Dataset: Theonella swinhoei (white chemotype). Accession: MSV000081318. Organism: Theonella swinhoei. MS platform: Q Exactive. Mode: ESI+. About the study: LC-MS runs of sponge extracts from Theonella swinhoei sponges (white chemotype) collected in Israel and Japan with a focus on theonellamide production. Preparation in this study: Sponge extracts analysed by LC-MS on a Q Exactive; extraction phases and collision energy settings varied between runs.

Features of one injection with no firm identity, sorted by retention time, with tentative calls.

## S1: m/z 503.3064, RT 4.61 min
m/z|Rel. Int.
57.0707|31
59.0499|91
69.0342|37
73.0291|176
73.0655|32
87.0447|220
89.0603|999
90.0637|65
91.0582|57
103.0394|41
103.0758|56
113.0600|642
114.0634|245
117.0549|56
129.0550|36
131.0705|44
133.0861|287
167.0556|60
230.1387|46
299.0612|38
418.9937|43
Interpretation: Small ions: 117.0549 C5H9O3+, 113.0600 C6H9O2+, 103.0758 C5H11O2+, 89.0603 C4H9O2+, 87.0447 C4H7O2+, 73.0291 C3H5O2+, 59.0499 C3H7O+. Often a marker: 89.0603 (polyethylene glycol unit); isomers are possible. No confident formula. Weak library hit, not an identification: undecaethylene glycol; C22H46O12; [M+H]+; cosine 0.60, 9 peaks.

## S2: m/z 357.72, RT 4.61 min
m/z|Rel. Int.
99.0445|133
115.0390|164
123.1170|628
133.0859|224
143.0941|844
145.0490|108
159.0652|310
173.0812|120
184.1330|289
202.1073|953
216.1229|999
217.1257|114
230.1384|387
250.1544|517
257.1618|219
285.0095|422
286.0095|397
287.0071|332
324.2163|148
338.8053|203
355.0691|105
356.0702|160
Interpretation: Small ions: 123.1170 C9H15+, 115.0390 C5H7O3+, 99.0445 C5H7O2+. No confident formula. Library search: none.

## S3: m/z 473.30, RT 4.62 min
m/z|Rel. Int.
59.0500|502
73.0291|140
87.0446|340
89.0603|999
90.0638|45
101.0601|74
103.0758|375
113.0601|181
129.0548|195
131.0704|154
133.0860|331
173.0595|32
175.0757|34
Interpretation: Small ions: 131.0704 C6H11O3+, 129.0548 C6H9O3+, 113.0601 C6H9O2+, 103.0758 C5H11O2+, 101.0601 C5H9O2+, 89.0603 C4H9O2+, 87.0446 C4H7O2+, 73.0291 C3H5O2+, 59.0500 C3H7O+. Often a marker: 89.0603 (polyethylene glycol unit); isomers are possible. No confident formula. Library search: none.

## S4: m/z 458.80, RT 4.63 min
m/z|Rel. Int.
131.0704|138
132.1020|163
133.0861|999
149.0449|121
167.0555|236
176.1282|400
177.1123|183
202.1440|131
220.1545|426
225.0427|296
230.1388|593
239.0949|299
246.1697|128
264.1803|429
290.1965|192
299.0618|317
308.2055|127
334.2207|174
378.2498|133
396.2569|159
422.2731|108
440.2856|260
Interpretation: Small ions: 133.0861 C6H13O3+. Often a marker: 133.0861 (polyethylene glycol unit); isomers are possible. No confident formula. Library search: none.

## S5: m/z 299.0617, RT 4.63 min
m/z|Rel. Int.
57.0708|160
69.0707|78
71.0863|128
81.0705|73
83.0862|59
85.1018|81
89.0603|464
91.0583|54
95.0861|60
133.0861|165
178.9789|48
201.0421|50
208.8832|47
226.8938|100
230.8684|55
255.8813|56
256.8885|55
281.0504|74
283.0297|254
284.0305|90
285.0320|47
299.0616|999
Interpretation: Small ions: 95.0861 C7H11+, 89.0603 C4H9O2+, 85.1018 C6H13+, 83.0862 C6H11+, 81.0705 C6H9+, 71.0863 C5H11+, 69.0707 C5H9+. Often a marker: 89.0603 (polyethylene glycol unit); isomers are possible. No confident formula. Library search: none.

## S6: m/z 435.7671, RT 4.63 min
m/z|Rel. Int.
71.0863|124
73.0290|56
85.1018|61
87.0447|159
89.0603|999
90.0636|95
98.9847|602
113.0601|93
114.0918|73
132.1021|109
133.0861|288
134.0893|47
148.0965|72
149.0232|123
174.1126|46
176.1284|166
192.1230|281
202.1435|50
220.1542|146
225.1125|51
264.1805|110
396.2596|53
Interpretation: Small ions: 133.0861 C6H13O3+, 132.1021 C6H14NO2+, 114.0918 C6H12NO+, 113.0601 C6H9O2+, 89.0603 C4H9O2+, 87.0447 C4H7O2+, 85.1018 C6H13+, 73.0290 C3H5O2+, 71.0863 C5H11+. Often a marker: 133.0861 (polyethylene glycol unit), 89.0603 (polyethylene glycol unit); isomers are possible. No confident formula. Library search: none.

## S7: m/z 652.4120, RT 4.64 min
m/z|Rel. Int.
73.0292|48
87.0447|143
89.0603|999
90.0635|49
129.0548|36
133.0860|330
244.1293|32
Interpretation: Small ions: 89.0603 C4H9O2+, 87.0447 C4H7O2+. Often a marker: 89.0603 (polyethylene glycol unit); isomers are possible. No confident formula. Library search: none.

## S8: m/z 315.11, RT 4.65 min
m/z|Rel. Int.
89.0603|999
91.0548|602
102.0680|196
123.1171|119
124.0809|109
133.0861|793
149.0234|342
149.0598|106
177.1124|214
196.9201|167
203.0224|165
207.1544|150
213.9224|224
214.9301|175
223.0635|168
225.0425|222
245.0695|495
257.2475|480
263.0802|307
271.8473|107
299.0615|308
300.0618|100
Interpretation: Small ions: 123.1171 C9H15+, 91.0548 C7H7+, 89.0603 C4H9O2+. Often a marker: 91.0548 (benzyl or tropylium), 89.0603 (polyethylene glycol unit); isomers are possible. No confident formula. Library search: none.
